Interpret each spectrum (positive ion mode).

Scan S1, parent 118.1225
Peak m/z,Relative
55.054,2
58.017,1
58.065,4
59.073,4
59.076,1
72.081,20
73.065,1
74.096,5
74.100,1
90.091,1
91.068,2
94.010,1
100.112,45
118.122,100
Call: Likely N,N-Diethylethanolamine, CCN(CC)CCO (C6H15NO, [M+H]+). Likely class: Organonitrogen compounds. Confidence 0.89. Observed at 542 s.
Chance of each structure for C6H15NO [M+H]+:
  N,N-Diethylethanolamine, CCN(CC)CCO, p=89%
  other, p=11%
Assigned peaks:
  58.065 C3H8N+ (loss of C3H8O)
  72.081 C4H10N+ (loss of C2H6O)
  74.096 C4H12N+ (loss of C2H4O)
  100.112 C6H14N+ (loss of H2O)
  118.122 C6H16NO+ (precursor)

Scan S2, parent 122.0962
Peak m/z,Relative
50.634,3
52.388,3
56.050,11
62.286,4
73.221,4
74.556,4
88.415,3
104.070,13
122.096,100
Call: Composition C8H12N+; not identified further. A better scan would help confirm this. Observed at 555 s.

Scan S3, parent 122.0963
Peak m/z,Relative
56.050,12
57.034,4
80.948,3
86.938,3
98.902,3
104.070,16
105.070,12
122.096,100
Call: Composition C8H12N+; not identified further. Observed at 544 s.

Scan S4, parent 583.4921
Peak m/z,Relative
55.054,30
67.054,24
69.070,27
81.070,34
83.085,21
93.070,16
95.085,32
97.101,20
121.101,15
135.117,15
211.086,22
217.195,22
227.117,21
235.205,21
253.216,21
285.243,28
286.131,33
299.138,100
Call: Low-mass fragments fit 135.117 C10H15+, 121.101 C9H13+, 97.101 C7H13+, 95.085 C7H11+, 93.070 C7H9+, 83.085 C6H11+, 81.070 C6H9+, 69.070 C5H9+, 67.054 C5H7+, 55.054 C4H7+. No formula scored well. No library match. Observed at 546 s.

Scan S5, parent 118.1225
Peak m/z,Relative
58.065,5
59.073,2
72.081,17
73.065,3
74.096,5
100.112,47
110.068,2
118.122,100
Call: Likely N,N-Diethylethanolamine, CCN(CC)CCO (C6H15NO, [M+H]+). Confidence 0.89. Observed at 585 s.
Chance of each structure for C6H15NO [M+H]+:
  N,N-Diethylethanolamine, CCN(CC)CCO, p=89%
  other, p=11%
Assigned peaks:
  58.065 C3H8N+ (loss of C3H8O)
  72.081 C4H10N+ (loss of C2H6O)
  73.065 C4H9O+ (loss of C2H7N)
  74.096 C4H12N+ (loss of C2H4O)
  100.112 C6H14N+ (loss of H2O)
  118.122 C6H16NO+ (precursor)

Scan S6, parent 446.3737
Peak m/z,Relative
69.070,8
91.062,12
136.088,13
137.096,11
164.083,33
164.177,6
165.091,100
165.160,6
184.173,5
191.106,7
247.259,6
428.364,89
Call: Losses from the precursor: H2O to 428.364. Candidate ion formulas, none certain: C27H48N3O2+ (score 0.90, explains 74%). If right, neutral C27H47N3O2, [M+H]+. If C27H48N3O2+: fragments: 428.364 C27H46N3O+, 191.106 C12H15O2+, 165.091 C10H13O2+, 137.096 C9H13O+, 69.070 C5H9+. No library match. Observed at 551 s.

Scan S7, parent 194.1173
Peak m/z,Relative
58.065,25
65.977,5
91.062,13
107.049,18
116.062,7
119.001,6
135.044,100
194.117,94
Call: [M]+ of C11H16NO2; best candidate, uncertain: (4-carboxyphenyl)methyl-trimethylazanium, C[N+](C)(C)Cc1ccc(C(=O)O)cc1. Confidence 0.56. Observed at 545 s.
Chance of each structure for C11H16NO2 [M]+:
  (4-carboxyphenyl)methyl-trimethylazanium, C[N+](C)(C)Cc1ccc(C(=O)O)cc1, p=56%
  (3-carboxyphenyl)methyl-trimethylazanium, C[N+](C)(C)Cc1cccc(C(=O)O)c1, p=6%
  other, p=38%
Assigned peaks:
  58.065 C3H8N+
  107.049 C7H7O+ (loss of C4H9NO)
  135.044 C8H7O2+ (loss of C3H9N)
  194.117 C11H16NO2+ (precursor)

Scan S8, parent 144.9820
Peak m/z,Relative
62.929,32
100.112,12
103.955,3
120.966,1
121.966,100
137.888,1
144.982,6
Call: Reads as inorganic or metal-containing ion. Confidence 0.80. Observed at 586 s.

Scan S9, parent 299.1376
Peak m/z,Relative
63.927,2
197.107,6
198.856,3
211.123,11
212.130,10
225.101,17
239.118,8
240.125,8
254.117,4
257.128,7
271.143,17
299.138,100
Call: C17H19N2O3+; most likely C17H18N2O3 as [M+H]+. No structure assigned. Confidence 0.73. Observed at 543 s.
Assigned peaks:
  197.107 C13H13N2+
  211.123 C14H15N2+ (loss of C3H4O3)
  212.130 C14H16N2+•
  225.101 C14H13N2O+ (loss of C3H6O2)
  239.118 C15H15N2O+ (loss of C2H4O2)
  240.125 C15H16N2O+•
  254.117 C16H16NO2+ (loss of CH3NO)
  257.128 C15H17N2O2+ (loss of C2H2O)
  271.143 C16H19N2O2+ (loss of CO)
  299.138 C17H19N2O3+ (precursor)

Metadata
Organism or sample type: Mus musculus
Instrument: Q Exactive
Genotype: heterozygous Baat knockout
Material: feces
Extract: 70% methanol
Data set: BAAT knockout mouse metabolome
